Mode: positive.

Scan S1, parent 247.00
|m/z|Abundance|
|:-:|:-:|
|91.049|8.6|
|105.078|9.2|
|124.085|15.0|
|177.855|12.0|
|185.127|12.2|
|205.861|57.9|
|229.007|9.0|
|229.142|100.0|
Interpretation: Likely inorganic or metal-containing ion. This scan alone may not settle the call. RT 1020 s.

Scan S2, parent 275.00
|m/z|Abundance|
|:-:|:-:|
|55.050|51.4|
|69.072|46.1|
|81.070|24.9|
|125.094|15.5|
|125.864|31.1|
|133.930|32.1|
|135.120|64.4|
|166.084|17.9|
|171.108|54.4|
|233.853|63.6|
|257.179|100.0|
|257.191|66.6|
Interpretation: Likely inorganic or metal-containing ion. This scan alone may not settle the call. RT 1020 s.

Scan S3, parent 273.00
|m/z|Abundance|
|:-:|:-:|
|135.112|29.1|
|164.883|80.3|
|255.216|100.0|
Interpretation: Likely inorganic or metal-containing ion. This scan alone may not settle the call. RT 1020 s.

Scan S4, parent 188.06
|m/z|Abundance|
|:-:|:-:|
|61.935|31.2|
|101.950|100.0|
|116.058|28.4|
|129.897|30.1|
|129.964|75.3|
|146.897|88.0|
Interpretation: Likely inorganic or metal-containing ion. This scan alone may not settle the call. RT 1021 s.

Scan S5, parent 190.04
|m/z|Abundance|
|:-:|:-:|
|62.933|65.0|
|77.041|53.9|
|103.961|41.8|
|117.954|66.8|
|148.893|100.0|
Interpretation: Likely inorganic or metal-containing ion. This scan alone may not settle the call. RT 1021 s.

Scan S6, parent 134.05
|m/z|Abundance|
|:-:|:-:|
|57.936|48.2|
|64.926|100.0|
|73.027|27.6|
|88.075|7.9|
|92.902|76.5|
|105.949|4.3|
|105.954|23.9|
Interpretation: Likely inorganic or metal-containing ion. RT 1021 s.

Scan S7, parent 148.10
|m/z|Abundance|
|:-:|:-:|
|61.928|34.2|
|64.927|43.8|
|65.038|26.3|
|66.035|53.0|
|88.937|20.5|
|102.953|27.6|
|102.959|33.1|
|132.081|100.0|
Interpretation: Likely inorganic or metal-containing ion. This scan alone may not settle the call. RT 1021 s.

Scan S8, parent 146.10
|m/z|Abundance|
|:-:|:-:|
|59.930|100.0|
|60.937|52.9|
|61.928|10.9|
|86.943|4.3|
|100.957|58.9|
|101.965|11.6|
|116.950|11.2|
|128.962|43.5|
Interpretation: Likely inorganic or metal-containing ion. RT 1022 s.

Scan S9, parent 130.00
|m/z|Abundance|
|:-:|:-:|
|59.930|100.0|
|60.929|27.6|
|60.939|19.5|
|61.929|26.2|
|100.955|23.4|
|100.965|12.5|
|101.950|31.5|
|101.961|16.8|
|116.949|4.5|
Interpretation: Likely inorganic or metal-containing ion. RT 1022 s.

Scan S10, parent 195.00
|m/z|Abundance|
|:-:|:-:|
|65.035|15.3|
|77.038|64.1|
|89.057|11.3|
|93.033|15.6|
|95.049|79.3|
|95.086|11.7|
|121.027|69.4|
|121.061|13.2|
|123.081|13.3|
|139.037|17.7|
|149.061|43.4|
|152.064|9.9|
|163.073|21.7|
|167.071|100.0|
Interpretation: Unassigned. RT 1022 s.

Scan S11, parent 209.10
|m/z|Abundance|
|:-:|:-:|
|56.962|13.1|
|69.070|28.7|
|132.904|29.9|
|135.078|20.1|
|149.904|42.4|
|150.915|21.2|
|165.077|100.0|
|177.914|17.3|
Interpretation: Likely inorganic or metal-containing ion. This scan alone may not settle the call. RT 1023 s.

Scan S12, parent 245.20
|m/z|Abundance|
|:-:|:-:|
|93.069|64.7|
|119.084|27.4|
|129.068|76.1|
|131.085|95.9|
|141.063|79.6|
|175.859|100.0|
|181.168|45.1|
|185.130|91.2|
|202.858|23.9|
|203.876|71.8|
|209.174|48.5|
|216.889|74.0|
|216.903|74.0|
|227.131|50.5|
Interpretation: Likely inorganic or metal-containing ion. This scan alone may not settle the call. RT 1023 s.

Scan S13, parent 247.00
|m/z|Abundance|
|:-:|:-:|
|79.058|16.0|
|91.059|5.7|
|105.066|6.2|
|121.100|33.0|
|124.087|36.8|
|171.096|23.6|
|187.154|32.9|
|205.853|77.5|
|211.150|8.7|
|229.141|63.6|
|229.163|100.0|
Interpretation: Likely inorganic or metal-containing ion. This scan alone may not settle the call. RT 1023 s.

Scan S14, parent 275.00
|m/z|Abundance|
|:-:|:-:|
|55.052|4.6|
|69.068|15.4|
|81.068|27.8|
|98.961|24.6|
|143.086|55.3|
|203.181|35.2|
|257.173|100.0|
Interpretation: Likely inorganic or metal-containing ion. This scan alone may not settle the call. RT 1023 s.

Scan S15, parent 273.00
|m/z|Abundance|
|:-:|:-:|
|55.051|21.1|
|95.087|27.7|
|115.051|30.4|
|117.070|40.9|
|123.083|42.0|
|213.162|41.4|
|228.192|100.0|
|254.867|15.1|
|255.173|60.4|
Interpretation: Likely inorganic or metal-containing ion. This scan alone may not settle the call. RT 1023 s.

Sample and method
Species: Mus musculus
Acquired on: ABI Sciex 5600 TripleTOF
Material: serum
Treatment: none (chow diet)
Genotype: wild type
This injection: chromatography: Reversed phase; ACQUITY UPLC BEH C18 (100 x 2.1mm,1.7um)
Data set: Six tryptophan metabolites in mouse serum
